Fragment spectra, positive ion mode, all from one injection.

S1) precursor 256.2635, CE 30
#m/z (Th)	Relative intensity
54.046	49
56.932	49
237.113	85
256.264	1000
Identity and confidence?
Best ion formula, uncertain: C16H34NO+. It comes off at 119 s.

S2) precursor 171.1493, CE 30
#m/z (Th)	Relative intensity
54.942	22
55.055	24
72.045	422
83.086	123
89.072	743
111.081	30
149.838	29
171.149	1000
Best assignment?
Ion C9H19N2O+, likely [M+H]+ of C9H18N2O; structure open. Confidence 0.90. It comes off at 119 s.
Fragment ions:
- 171.149 C9H19N2O+ (precursor)
- 111.081 C7H11O+
- 89.072 C3H9N2O+
- 83.086 C6H11+
- 72.045 C3H6NO+
Ranked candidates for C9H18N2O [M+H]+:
- 3-Cyclohexyl-1,1-dimethylurea, CN(C)C(=O)NC1CCCCC1, p=0.28
- other, p=0.72

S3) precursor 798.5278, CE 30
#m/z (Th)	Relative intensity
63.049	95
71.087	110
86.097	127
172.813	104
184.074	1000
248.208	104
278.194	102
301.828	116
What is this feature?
Ion C43H77NO10P+, likely [M+H]+ of C43H76NO10P; structure open. This scan alone may not settle the call. Confidence 0.75. It comes off at 120 s.
Fragment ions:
- 184.074 C5H15NO4P+
- 86.097 C5H12N+
- 71.087 C5H11+

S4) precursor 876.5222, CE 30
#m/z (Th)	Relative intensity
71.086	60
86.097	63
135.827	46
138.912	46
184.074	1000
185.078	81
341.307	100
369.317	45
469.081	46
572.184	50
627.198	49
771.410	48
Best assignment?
By mass alone: 86.097 C5H12N+, 71.086 C5H11+. It comes off at 120 s.

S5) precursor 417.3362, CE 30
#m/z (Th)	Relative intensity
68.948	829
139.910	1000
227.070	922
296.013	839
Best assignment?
Best ion formula, uncertain: C27H45O3+. Much of the strong signal is not assigned to this ion. It comes off at 121 s.

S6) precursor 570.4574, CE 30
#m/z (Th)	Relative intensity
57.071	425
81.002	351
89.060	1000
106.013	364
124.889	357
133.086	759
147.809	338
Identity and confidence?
Best ion formula, uncertain: C29H64NO9+. Confidence 0.59. It comes off at 121 s.
Fragment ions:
- 133.086 C6H13O3+
- 89.060 C4H9O2+
- 57.071 C4H9+
Ranked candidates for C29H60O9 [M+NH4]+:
- CCCCCCCCCCCCCOCCOCCOCCOCCOCCOCCOCCOCCO, p=0.11
- CC(C)CCCCCCCCCCOCCOCCOCCOCCOCCOCCOCCOCCO, p=0.03
- other, p=0.86

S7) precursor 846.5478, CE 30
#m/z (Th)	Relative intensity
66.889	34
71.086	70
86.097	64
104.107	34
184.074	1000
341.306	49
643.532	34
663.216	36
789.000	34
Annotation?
Best ion formula, uncertain: C44H81NO12P+. Confidence 0.51. It comes off at 122 s.
Fragment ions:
- 341.306 C21H41O3+
- 184.074 C5H15NO4P+
- 86.097 C5H12N+
- 71.086 C5H11+

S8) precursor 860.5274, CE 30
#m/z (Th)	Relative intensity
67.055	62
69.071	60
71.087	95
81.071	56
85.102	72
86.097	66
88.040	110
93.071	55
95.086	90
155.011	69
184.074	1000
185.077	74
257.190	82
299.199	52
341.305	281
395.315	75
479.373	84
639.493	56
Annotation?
Best ion formula, uncertain: C44H79NO13P+. Confidence 0.70. It comes off at 123 s.
Fragment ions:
- 639.493 C41H68O3P+
- 299.199 C13H32O5P+
- 184.074 C5H15NO4P+
- 155.011 C3H8O5P+
- 95.086 C7H11+
- 93.071 C7H9+
- 88.040 C3H6NO2+
- 86.097 C5H12N+
- 85.102 C6H13+
- 81.071 C6H9+
- 71.087 C5H11+
- 69.071 C5H9+
- 67.055 C5H7+

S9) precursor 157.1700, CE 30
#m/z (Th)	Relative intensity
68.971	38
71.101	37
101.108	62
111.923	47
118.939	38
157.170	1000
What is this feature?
Best ion formula, uncertain: C9H21N2+. It comes off at 124 s.

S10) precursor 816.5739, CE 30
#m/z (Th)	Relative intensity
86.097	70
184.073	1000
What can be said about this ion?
Best ion formula, uncertain: C44H83NO10P+. Likely class: Glycerophospholipids. Confidence 0.81. It comes off at 124 s.
Fragment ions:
- 184.073 C5H15NO4P+
- 86.097 C5H12N+

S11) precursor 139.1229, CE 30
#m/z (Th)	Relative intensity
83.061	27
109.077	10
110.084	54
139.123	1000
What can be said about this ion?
Ion C8H15N2+, likely [M+H]+ of C8H14N2; structure open. Confidence 0.81. It comes off at 125 s.
Fragment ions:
- 139.123 C8H15N2+ (precursor)
- 109.077 C6H9N2+
- 83.061 C4H7N2+

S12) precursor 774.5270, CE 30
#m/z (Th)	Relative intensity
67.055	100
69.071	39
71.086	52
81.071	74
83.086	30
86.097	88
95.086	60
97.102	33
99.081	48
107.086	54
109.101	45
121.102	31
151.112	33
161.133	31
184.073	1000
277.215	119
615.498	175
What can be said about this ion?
Ion C41H77NO10P+, likely [M+H]+ of C41H76NO10P; structure open. Confidence 0.74. It comes off at 126 s.
Fragment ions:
- 184.073 C5H15NO4P+
- 109.101 C8H13+
- 107.086 C8H11+
- 99.081 C6H11O+
- 95.086 C7H11+
- 86.097 C5H12N+
- 81.071 C6H9+
- 71.086 C5H11+
- 67.055 C5H7+

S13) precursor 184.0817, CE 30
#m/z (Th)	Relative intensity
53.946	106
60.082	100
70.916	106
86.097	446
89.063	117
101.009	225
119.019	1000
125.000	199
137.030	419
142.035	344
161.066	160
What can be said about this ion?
Mass differences fit C3H6 to 142.035. By mass alone: 86.097 C5H12N+, 60.082 C3H10N+. The spectrum may be mixed. It comes off at 126 s.

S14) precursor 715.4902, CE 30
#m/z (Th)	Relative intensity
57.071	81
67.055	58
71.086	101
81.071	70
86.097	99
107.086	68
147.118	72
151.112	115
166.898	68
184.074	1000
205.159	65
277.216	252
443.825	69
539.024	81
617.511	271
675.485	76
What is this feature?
By mass alone: 147.118 C11H15+, 107.086 C8H11+, 86.097 C5H12N+, 81.071 C6H9+, 71.086 C5H11+, 67.055 C5H7+, 57.071 C4H9+. It comes off at 126 s.

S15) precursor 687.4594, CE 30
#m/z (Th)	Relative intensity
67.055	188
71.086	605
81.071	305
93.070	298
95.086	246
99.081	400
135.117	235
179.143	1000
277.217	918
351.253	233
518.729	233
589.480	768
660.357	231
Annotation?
By mass alone: 99.081 C6H11O+, 95.086 C7H11+, 93.070 C7H9+, 81.071 C6H9+, 71.086 C5H11+, 67.055 C5H7+. It comes off at 127 s.

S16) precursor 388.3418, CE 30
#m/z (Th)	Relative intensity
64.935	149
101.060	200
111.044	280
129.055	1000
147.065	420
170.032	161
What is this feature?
[M+NH4]+ of C22H42O4, probably Di(2-ethylhexyl) adipate, CCCCC(CC)COC(=O)CCCCC(=O)OCC(CC)CCCC. Likely class: Fatty Acyls. Confidence 0.90. It comes off at 128 s.
Fragment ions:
- 147.065 C6H11O4+
- 129.055 C6H9O3+
- 111.044 C6H7O2+
- 101.060 C5H9O2+
Ranked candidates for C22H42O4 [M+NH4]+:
- Di(2-ethylhexyl) adipate, CCCCC(CC)COC(=O)CCCCC(=O)OCC(CC)CCCC, p=0.90
- other, p=0.10

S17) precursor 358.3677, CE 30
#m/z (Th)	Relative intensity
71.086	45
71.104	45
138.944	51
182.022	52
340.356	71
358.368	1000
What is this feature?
Best ion formula, uncertain: C22H48NO2+. It comes off at 129 s.

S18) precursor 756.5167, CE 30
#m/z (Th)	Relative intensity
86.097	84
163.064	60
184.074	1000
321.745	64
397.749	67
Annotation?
Likely the lipid PS O-35:4 (C41H74NO9P, [M+H]+). Confidence 0.81. It comes off at 131 s.
Fragment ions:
- 184.074 C5H15NO4P+
- 86.097 C5H12N+

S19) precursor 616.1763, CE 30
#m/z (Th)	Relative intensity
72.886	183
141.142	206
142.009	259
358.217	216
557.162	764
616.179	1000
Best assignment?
Formula candidates: C35H29F3NO4S+, score 0.21. It comes off at 131 s.

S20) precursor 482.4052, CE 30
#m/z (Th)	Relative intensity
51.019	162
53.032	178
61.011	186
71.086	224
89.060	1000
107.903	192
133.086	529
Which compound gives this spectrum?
Ion C25H56NO7+, likely [M+NH4]+ of C25H52O7; structure open. Likely class: Organooxygen compounds. This scan alone may not settle the call. Confidence 0.92. It comes off at 131 s.
Fragment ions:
- 71.086 C5H11+
Ranked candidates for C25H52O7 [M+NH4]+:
- CCCCCCCCCCCCCOCCOCCOCCOCCOCCOCCO, p=0.43
- other, p=0.57

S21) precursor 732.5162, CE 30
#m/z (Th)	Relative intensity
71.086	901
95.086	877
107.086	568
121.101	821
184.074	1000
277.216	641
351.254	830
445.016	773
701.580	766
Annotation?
Best ion formula, uncertain: C39H75NO9P+. Confidence 0.59. It comes off at 132 s.
Fragment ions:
- 351.254 C21H35O4+
- 277.216 C18H29O2+
- 184.074 C5H15NO4P+
- 121.101 C9H13+
- 107.086 C8H11+
- 95.086 C7H11+
- 71.086 C5H11+

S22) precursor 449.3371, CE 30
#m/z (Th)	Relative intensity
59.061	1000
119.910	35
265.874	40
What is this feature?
Best ion formula, uncertain: C26H45N2O4+. Confidence 0.50. It comes off at 133 s.
Fragment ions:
- 59.061 C2H7N2+

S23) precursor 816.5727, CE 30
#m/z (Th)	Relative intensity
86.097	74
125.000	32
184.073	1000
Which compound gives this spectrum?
Best ion formula, uncertain: C44H83NO10P+. Likely class: Glycerophospholipids. Confidence 0.81. It comes off at 133 s.
Fragment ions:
- 184.073 C5H15NO4P+
- 86.097 C5H12N+

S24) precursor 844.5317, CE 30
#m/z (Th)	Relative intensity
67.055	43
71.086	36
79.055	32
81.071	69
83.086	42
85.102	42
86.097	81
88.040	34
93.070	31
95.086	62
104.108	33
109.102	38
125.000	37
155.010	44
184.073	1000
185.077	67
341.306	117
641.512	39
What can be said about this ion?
Likely the lipid PS 38:4;O2 (C44H78NO12P, [M+H]+). This scan alone may not settle the call. Confidence 0.72. The spectrum may be mixed. It comes off at 133 s.
Fragment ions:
- 341.306 C21H41O3+
- 184.073 C5H15NO4P+
- 155.010 C3H8O5P+
- 95.086 C7H11+
- 86.097 C5H12N+
- 85.102 C6H13+
- 83.086 C6H11+
- 81.071 C6H9+
- 67.055 C5H7+

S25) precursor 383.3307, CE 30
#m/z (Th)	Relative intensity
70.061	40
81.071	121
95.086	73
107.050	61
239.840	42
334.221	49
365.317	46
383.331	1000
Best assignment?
Best ion formula, uncertain: C27H43O+. Confidence 0.89. It comes off at 134 s.
Fragment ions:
- 383.331 C27H43O+ (precursor)
- 107.050 C7H7O+
- 95.086 C7H11+
- 81.071 C6H9+
Ranked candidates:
- 3,5-cholestadien-7-one, CC(C)CCCC(C)C1CCC2C3C(=O)C=C4C=CCCC4(C)C3CCC12C as [M+H]+, p=0.43
- CC(C)CCCC(C)C1CCC2C3C(C=O)=C4C=CCCC4(C)C3CCC12C as [M+H]+, p=0.10
- 7-Oxocholesterol, CC(C)CCCC(C)C1CCC2C3C(=O)C=C4CC(O)CCC4(C)C3CCC12C as [M+H-H2O]+, p=0.05
- other, p=0.42

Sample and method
Sample origin: Homo sapiens
Mass spectrometer: Thermo Q Exactive Orbitrap
This injection: extract: methanol; method: reversed-phase C18, positive mode; clinical group: healthy control; material: whole blood; sample source: Whole blood; disease state: Healthy control
Project: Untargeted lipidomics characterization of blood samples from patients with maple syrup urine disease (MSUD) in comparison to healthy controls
